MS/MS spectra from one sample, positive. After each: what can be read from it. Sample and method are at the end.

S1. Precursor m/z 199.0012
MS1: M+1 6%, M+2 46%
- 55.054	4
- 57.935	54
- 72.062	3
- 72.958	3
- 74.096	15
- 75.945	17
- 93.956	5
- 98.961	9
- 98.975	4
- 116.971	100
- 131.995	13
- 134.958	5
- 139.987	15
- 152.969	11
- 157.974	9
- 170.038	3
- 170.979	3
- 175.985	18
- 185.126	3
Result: Likely inorganic or metal-containing ion. (p = 0.80). tR 9.2 min. CE 35.

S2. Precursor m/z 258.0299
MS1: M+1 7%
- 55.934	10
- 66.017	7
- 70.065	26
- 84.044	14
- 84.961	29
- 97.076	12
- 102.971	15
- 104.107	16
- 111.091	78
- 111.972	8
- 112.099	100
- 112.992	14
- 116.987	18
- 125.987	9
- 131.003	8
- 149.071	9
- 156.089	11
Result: No formula scored well. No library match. tR 9.2 min. CE 35.

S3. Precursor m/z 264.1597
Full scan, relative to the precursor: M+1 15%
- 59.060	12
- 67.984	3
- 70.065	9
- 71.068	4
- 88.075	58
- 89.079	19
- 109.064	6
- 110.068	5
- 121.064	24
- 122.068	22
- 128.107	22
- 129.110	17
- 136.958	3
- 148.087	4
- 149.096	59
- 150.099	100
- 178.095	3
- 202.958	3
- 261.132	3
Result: Ion C15H22NO3+, likely [M+H]+ of C15H21NO3; structure open. Much of the strong signal is not assigned to this ion. tR 9.1 min. CE 35.

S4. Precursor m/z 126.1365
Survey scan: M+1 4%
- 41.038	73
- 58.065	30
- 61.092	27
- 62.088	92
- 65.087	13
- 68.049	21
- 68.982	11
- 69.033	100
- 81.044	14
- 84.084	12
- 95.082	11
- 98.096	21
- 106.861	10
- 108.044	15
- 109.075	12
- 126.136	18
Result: No formula scored well. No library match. tR 9.2 min. CE 35.

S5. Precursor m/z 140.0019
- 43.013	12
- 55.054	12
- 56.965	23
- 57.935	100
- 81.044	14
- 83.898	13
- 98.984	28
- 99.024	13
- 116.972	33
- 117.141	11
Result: Likely inorganic or metal-containing ion. (p = 0.80). tR 9.2 min. CE 35.

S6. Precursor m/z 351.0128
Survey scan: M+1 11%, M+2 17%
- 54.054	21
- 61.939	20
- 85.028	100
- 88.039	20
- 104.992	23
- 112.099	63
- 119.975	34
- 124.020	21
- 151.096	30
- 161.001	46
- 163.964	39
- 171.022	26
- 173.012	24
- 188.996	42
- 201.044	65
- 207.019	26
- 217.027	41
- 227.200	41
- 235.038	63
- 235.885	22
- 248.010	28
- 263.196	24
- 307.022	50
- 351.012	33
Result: Precursor loses CO2 to 307.022. Small ions: 88.039 C3H6NO2+, 85.028 C4H5O2+. No formula scored well. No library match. tR 9.1 min. CE 35.

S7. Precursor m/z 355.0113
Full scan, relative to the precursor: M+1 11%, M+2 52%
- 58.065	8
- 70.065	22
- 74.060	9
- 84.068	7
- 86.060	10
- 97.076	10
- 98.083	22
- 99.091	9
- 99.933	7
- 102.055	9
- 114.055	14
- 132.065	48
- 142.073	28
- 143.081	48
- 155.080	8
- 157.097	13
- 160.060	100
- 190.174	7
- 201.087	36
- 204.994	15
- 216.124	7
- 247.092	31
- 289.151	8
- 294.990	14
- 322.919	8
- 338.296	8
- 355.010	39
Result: Precursor loses C2H4O2 to 294.990. Small ions: 143.081 C6H11N2O2+, 132.065 C5H10NO3+, 114.055 C5H8NO2+, 102.055 C4H8NO2+, 99.091 C5H11N2+, 97.076 C5H9N2+, 86.060 C4H8NO+, 74.060 C3H8NO+, 70.065 C4H8N+, 58.065 C3H8N+. No formula scored well. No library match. tR 9.1 min. CE 35.

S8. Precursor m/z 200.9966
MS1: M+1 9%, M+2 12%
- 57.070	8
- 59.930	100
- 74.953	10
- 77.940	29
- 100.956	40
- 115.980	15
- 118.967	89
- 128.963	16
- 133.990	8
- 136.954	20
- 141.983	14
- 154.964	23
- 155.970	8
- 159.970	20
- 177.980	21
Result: Likely inorganic or metal-containing ion. (p = 0.80). tR 9.1 min. CE 35.

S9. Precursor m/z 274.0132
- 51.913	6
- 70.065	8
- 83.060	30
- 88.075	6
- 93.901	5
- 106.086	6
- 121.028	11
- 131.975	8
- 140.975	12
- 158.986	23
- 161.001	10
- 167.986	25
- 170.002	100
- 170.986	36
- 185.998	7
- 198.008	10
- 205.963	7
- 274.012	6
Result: Ranked ion formulas (unconfirmed): C8H8N3O6S+, score 0.65. If right, neutral C8H7N3O6S, [M+H]+. If C8H8N3O6S+: main product ions: 170.986 C5H3N2O3S+, 170.002 C5H4N3O2S+, 161.001 C4H5N2O3S+, 158.986 C4H3N2O3S+, 140.975 C4HN2O2S+, 131.975 C3H2NO3S+, 121.028 C7H5O2+. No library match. tR 9.1 min. CE 35.

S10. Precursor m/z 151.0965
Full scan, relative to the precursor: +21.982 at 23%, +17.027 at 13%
- 42.034	5
- 45.033	100 [C2H5O+ (loss of C4H10O3)]
- 89.059	9 [C4H9O2+ (*CCOCCO)]
Result: [M+H]+ of C6H14O4, probably Triethylene glycol, OCCOCCOCCO. Class: Organooxygen compounds. (p = 0.77). tR 9.1 min. CE 35.
Possible structures for C6H14O4 [M+H]+ (probability): Triethylene glycol, OCCOCCOCCO (0.77); none of these (0.23)

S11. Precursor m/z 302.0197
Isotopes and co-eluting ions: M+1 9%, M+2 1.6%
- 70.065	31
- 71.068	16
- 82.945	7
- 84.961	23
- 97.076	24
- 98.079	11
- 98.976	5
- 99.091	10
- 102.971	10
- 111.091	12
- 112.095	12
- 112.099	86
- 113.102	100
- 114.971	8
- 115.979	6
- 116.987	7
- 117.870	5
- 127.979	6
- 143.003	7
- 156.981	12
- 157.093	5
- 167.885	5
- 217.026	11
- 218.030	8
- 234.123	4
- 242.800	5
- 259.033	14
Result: Small ions: 99.091 C5H11N2+, 97.076 C5H9N2+, 70.065 C4H8N+. No formula scored well. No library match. tR 9.2 min. CE 35.

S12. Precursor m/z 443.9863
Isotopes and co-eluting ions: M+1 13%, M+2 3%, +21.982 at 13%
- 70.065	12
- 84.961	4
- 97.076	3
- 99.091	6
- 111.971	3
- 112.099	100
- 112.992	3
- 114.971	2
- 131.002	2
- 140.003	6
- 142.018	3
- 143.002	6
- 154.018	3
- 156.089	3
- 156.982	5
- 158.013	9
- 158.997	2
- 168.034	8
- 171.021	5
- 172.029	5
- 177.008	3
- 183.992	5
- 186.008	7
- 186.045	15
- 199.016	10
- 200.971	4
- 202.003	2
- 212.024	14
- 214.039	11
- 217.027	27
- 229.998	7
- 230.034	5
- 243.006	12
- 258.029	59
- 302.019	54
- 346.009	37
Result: Probably not a sample metabolite as such: iron adduct ion, FeC14H14NO12+. (p = 0.77). tR 9.1 min. CE 35.

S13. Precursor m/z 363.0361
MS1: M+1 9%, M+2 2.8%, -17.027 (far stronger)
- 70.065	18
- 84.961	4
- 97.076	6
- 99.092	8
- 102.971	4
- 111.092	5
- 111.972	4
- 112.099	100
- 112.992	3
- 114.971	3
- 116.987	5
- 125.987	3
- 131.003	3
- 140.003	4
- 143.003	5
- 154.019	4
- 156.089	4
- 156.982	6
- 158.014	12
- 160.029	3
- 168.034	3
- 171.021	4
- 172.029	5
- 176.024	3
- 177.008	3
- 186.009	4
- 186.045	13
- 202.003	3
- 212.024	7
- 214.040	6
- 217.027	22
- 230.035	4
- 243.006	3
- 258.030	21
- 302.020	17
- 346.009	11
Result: Probably not a sample metabolite as such: iron adduct ion, FeC10H17N3O8+. (p = 0.80). tR 9.2 min. CE 35.

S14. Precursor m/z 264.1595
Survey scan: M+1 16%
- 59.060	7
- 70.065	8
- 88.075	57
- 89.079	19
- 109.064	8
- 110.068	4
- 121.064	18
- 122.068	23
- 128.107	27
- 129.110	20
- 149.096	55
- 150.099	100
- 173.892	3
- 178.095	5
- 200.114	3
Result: Ion C15H22NO3+, likely [M+H]+ of C15H21NO3; structure open. Much of the strong signal is not assigned to this ion. tR 9.2 min. CE 35.

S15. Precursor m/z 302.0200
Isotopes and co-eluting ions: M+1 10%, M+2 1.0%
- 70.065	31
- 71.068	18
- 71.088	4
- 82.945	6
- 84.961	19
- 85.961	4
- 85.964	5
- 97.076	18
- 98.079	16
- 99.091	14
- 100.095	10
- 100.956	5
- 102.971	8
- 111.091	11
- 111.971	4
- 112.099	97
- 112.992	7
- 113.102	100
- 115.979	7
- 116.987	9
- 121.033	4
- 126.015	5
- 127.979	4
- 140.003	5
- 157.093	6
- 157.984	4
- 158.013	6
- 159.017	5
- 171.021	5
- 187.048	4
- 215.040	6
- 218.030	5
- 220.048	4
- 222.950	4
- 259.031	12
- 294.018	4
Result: Small ions: 99.091 C5H11N2+, 97.076 C5H9N2+, 70.065 C4H8N+. No formula scored well. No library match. tR 9.1 min. CE 35.

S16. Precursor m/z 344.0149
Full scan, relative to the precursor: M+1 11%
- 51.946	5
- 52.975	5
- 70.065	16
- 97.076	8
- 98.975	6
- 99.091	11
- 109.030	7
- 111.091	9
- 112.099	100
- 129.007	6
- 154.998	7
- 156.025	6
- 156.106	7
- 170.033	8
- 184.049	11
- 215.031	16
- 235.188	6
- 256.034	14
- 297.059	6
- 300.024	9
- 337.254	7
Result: Small ions: 111.091 C6H11N2+, 99.091 C5H11N2+, 97.076 C5H9N2+, 70.065 C4H8N+. No formula scored well. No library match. tR 9.1 min. CE 35.

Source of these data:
Organism or sample type: Homo sapiens
Mass spectrometer: Thermo Orbitrap Fusion Lumos Tribrid
Treatment: CD19 CAR T cell therapy
Method: HILIC positive
Clinical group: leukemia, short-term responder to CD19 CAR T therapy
Material: bone marrow serum
Time: day 28 after CAR T infusion
Run details: sample source: Bone marrow serum
Data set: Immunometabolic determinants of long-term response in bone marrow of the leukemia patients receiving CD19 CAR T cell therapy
